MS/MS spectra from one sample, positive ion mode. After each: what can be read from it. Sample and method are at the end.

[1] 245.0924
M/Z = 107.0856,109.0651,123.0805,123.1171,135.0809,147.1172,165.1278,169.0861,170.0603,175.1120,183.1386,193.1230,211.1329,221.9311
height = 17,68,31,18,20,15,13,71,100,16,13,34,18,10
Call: C13H13N2O3+; most likely C13H12N2O3 as [M+H]+. No structure assigned. It comes off at 3.0 min.

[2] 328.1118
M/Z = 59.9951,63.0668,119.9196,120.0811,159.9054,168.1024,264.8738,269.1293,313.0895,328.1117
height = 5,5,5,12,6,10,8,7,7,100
assignment = -,-,-,C8H10N+,-,C9H14NO2+,-,C16H17N2O2+,C16H15N3O2S+•,precursor
Call: C17H18N3O2S+; most likely C17H17N3O2S as [M+H]+. No structure assigned. This scan alone may not settle the call. Estimated probability 0.85. It comes off at 3.2 min.
Structure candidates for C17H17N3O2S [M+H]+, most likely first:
  COc1c(C)cnc(CSc2nc(O)c3ccccc3n2)c1C (0.11)
  other (0.89)

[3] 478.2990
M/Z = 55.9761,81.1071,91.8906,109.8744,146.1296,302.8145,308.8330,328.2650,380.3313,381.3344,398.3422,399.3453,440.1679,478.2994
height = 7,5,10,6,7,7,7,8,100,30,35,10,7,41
assignment = -,-,-,-,-,-,-,C22H34NO+,C27H42N+,-,C27H44NO+,-,-,precursor
Call: Tentative composition C27H44NO4S+. Estimated probability 0.74. It comes off at 3.7 min.

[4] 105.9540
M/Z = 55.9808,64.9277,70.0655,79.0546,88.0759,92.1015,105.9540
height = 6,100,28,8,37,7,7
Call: Not annotated. It comes off at 8.3 min.

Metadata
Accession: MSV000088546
